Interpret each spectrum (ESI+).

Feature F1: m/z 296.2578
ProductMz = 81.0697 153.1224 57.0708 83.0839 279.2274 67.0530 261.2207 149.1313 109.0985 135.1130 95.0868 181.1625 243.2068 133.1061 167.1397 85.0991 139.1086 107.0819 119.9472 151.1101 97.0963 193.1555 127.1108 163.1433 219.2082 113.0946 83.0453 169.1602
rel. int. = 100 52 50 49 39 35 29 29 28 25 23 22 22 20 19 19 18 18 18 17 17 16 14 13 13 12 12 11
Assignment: Losses from the precursor: H2O + NH3 to 261.2207. Peaks explained: 81.0697 C6H9+, 67.0530 C5H7+. Ion formula C18H34NO2+; adduct and structure open. Much of the strong signal is not assigned to this ion. It comes off at 16.8 min.

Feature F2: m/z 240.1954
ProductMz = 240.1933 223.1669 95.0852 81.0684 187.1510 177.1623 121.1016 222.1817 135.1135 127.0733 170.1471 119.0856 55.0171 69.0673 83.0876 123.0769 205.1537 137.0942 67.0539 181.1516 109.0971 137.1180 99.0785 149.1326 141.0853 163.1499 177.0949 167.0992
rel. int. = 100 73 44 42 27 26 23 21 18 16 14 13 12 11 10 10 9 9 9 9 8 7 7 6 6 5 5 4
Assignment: Fragment formulas: 177.1623 C13H21+, 95.0852 C7H11+. Ion formula C14H26NO2+; adduct and structure open. It comes off at 16.8 min.

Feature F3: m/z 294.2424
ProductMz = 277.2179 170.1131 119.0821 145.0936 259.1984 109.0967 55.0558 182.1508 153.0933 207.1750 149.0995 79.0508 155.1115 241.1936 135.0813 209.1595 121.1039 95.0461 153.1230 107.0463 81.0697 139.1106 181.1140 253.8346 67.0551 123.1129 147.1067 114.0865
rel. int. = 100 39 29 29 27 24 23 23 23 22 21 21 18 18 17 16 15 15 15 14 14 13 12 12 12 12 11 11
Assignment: Main product ions: 241.1936 C18H25+, 139.1106 C9H15O+, 81.0697 C6H9+. Ion formula probably C18H32NO2+. Much of the strong signal is not assigned to this ion. It comes off at 16.8 min.

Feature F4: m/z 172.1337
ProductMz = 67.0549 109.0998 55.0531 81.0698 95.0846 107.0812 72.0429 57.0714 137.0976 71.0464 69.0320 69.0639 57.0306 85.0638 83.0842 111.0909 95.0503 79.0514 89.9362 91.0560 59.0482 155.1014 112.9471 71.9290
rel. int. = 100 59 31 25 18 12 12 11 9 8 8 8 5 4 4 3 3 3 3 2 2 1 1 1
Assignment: Losses from the precursor: C3H9NO2 to 81.0698. Ion formula C9H18NO2+; adduct and structure open. A better scan would help confirm this. It comes off at 17.0 min.

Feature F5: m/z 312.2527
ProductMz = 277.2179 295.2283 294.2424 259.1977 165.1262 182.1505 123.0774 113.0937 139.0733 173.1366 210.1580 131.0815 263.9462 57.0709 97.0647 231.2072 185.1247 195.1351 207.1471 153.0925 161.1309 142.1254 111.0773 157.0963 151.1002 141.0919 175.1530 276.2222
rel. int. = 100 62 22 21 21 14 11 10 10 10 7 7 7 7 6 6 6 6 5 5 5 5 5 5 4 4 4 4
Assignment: Losses from the precursor: H2O to 294.2424. Assigned ions: 294.2424 C18H32NO2+, 165.1262 C11H17O+, 161.1309 C12H17+, 97.0647 C6H9O+. Ion formula C18H34NO3+; adduct and structure open. It comes off at 17.0 min.

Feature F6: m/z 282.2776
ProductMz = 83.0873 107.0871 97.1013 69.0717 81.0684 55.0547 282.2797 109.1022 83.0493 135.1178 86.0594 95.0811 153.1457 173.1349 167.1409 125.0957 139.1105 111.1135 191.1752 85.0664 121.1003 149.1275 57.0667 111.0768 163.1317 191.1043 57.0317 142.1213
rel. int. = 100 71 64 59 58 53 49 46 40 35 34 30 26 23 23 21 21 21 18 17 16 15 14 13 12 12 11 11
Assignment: Ion formula probably C18H36NO+. A better scan would help confirm this. Much of the strong signal is not assigned to this ion. It comes off at 17.1 min.

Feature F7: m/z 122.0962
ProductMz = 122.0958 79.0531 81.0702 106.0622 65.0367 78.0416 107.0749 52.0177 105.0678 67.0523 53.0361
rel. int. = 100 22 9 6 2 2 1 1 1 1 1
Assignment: Ion formula probably C8H12N+. The call may need more than this one scan. (p = 0.84). It comes off at 17.1 min.

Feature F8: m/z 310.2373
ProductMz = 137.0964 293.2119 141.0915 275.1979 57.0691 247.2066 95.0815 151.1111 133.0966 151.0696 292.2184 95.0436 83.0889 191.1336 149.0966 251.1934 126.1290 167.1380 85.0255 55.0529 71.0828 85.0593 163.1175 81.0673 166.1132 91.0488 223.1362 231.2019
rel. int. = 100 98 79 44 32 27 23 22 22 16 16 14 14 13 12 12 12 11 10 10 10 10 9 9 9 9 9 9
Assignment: Assigned ions: 275.1979 C18H27O2+, 151.1111 C10H15O+, 137.0964 C9H13O+, 57.0691 C4H9+. Ion formula probably C18H32NO3+. It comes off at 17.2 min.

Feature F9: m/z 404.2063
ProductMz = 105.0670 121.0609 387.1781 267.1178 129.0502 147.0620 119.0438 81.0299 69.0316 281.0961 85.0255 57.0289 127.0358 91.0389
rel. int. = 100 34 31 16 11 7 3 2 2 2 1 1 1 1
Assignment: Losses from the precursor: NH3 to 387.1781. Ion formula C22H30NO6+; adduct and structure open. A better scan would help confirm this. Much of the strong signal is not assigned to this ion. It comes off at 17.3 min.

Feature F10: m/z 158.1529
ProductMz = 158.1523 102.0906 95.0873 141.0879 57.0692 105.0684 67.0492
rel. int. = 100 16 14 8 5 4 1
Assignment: Losses from the precursor: C4H8 to 102.0906. Ion formula C9H20NO+; adduct and structure open. A better scan would help confirm this. It comes off at 17.5 min.

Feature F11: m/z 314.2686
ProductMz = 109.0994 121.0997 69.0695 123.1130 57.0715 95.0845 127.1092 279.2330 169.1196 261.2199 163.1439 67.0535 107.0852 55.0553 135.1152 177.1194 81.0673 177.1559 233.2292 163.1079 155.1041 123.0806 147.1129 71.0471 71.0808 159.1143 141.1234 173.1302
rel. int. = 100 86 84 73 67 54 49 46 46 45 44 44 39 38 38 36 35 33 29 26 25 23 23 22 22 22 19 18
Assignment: Main product ions: 261.2199 C18H29O+, 121.0997 C9H13+, 95.0845 C7H11+, 69.0695 C5H9+. Ion formula C18H36NO3+; adduct and structure open. Much of the strong signal is not assigned to this ion. It comes off at 17.6 min.

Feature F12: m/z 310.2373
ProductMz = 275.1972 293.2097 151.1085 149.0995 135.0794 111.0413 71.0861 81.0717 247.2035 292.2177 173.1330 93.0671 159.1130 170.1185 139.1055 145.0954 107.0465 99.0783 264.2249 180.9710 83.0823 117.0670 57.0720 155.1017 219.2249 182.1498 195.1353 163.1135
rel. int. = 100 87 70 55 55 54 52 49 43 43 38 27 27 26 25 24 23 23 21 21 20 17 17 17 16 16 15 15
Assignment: Losses from the precursor: NH3 to 293.2097. Ion formula C18H32NO3+; adduct and structure open. Much of the strong signal is not assigned to this ion. It comes off at 17.7 min.

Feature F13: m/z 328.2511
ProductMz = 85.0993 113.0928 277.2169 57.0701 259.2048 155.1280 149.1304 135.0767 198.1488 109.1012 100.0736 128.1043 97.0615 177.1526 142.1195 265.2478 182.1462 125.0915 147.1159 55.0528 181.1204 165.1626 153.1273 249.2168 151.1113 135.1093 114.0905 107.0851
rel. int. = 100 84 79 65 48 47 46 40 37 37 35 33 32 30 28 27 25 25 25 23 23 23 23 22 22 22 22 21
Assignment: Fragments with one fitting formula: 155.1280 C7H15N4+, 109.1012 C8H13+, 57.0701 C4H9+. It comes off at 17.7 min.

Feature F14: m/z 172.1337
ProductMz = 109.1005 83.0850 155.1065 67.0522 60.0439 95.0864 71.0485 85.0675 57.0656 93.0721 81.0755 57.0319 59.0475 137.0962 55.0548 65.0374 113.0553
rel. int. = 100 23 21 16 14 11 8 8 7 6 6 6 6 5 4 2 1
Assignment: Losses from the precursor: NH3 to 155.1065. Fragment formulas: 155.1065 C9H15O2+, 109.1005 C8H13+, 83.0850 C6H11+. Likely formula C9H14O2 ([M+NH4]+, ion C9H18NO2+). (p = 0.79). It comes off at 17.7 min.

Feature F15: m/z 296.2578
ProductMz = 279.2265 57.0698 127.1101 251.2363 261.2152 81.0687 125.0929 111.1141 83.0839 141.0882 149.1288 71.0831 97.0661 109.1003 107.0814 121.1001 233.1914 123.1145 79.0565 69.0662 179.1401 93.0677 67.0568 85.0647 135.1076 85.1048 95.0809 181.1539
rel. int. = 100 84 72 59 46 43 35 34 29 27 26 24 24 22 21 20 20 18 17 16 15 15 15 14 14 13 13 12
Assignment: Losses from the precursor: CH3NO to 251.2363. Assigned ions: 251.2363 C17H31O+, 57.0698 C4H9+. Ion formula C18H34NO2+; adduct and structure open. Much of the strong signal is not assigned to this ion. It comes off at 17.8 min.

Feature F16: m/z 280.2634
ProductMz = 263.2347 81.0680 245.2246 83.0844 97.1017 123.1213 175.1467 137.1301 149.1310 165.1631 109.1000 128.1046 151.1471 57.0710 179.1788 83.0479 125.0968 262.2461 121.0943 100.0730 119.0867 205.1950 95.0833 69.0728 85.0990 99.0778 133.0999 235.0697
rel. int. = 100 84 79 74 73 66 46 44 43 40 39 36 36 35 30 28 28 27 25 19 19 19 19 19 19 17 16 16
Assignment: Losses from the precursor: H2O + NH3 to 245.2246. Fragment formulas: 263.2347 C18H31O+, 245.2246 C18H29+, 165.1631 C12H21+, 149.1310 C11H17+, 109.1000 C8H13+, 83.0844 C6H11+. Tentatively the lipid FA 18:2 amide (C18H33NO, [M+H]+). It comes off at 17.9 min.

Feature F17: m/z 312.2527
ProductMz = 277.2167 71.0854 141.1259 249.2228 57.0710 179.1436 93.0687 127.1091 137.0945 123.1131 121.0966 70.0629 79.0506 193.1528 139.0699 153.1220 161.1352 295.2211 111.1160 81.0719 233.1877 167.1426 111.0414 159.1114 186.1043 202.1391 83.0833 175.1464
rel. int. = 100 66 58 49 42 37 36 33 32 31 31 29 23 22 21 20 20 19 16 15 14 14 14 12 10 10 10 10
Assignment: Ion formula C18H34NO3+; adduct and structure open. It comes off at 17.9 min.

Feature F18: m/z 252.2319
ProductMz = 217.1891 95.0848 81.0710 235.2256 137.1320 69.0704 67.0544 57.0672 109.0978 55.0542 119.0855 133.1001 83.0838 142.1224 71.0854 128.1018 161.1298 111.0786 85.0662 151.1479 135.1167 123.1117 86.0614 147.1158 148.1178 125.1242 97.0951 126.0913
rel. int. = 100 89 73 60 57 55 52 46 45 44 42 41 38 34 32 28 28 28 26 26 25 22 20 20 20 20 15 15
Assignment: Ion formula C16H30NO+; adduct and structure open. A better scan would help confirm this. It comes off at 18.0 min.

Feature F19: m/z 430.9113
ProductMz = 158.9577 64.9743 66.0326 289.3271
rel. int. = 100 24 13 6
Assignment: Reads as inorganic or metal-containing ion. (p = 0.65). It comes off at 18.2 min.

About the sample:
Instrument: 6530A Q-TOF LC/MS
Preparation in this study: Standards analysed by LC-MS/MS on an Agilent 6530A Q-TOF with collision energies of 10, 20 and 30 eV.
Study design: MS2 spectra of purified schizokinen and its analogues (schizokinen, schizokinen A, N-deoxy-schizokinen, N-deoxy-schizokinen A) were acquired at three collision energies for molecular networking. The runs are standards named by precursor m/z.
Run type: standard
Dataset: Schizokinen and its analogues - MS2 - molecular networking
MassIVE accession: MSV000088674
